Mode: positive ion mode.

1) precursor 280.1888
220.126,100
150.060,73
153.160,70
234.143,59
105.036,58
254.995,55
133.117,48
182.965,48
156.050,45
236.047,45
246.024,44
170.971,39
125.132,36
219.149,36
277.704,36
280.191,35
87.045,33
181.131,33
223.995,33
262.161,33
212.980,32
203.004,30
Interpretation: Fragments with one fitting formula: 125.132 C9H17+, 87.045 C4H7O2+. tR 1.2 min.

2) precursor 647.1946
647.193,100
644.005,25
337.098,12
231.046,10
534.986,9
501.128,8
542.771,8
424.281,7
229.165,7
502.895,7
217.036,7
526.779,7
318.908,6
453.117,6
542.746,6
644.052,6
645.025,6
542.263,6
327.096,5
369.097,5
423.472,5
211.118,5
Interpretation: Tentative composition C29H36NaO15+. tR 2.8 min.

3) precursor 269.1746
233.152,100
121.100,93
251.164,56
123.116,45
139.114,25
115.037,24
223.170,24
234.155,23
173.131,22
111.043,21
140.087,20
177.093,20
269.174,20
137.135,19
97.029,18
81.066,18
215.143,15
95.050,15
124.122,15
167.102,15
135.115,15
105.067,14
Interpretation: C15H25O4+; most likely C15H24O4 as [M+H]+. No structure assigned. tR 3.4 min.
Peaks: m/z 95.050 C6H7O+; m/z 97.029 C5H5O2+; m/z 111.043 C6H7O2+; m/z 121.100 C9H13+; m/z 123.116 C9H15+; m/z 215.143 C15H19O+ loss of 3 H2O; m/z 223.170 C14H23O2+ loss of CH2O2; m/z 233.152 C15H21O2+ loss of 2 H2O; m/z 251.164 C15H23O3+ loss of H2O; m/z 269.174 C15H25O4+ (precursor)

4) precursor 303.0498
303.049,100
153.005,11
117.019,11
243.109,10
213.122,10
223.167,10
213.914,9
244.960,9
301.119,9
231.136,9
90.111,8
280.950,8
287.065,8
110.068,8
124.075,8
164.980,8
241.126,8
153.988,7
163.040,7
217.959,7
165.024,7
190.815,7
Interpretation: Tentative composition C15H11O7+. tR 3.7 min.

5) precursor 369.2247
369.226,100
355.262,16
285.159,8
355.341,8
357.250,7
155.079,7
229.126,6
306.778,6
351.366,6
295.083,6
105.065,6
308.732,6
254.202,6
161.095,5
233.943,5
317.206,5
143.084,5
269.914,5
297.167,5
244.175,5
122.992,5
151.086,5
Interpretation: The ion is C18H34NaO6+. This ion alone may not settle the call. tR 3.9 min.

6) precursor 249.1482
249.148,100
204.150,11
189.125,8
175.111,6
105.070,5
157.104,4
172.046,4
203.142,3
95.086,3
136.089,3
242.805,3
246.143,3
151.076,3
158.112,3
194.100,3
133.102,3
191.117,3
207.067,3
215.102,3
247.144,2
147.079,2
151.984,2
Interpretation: The ion is C15H21O3+. tR 4.0 min.

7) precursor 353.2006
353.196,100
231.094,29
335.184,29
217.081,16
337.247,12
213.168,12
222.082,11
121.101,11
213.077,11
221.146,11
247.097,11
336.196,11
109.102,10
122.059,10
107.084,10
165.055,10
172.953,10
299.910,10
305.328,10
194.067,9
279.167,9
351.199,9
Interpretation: Fragments with one fitting formula: 109.102 C8H13+. tR 4.9 min.

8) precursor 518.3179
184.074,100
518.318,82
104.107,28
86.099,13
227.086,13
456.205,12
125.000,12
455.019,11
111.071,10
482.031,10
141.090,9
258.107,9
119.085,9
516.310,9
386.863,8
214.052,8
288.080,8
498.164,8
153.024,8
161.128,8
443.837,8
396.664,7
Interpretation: Tentative composition C24H50NNaO7P+. A better scan would help confirm this. tR 5.5 min.
Peaks: m/z 104.107 C5H14NO+; m/z 119.085 C9H11+; m/z 141.090 C8H13O2+; m/z 518.318 C24H50NNaO7P+ (precursor)

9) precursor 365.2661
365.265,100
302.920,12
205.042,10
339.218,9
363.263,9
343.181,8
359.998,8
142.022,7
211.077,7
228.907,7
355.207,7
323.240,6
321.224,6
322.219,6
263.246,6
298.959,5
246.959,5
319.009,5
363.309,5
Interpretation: Tentative composition C20H38NaO4+. This ion alone may not settle the call. tR 6.0 min.

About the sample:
Organism or sample type: Homo sapiens
MS platform: impact
Sample metadata: extract: ethanol-water (9:1); clinical group: healthy; time: day 12; method: C18 reverse phase, ESI positive, Maxis Impact HD; material: feces
Dataset: Malawi Legume Study
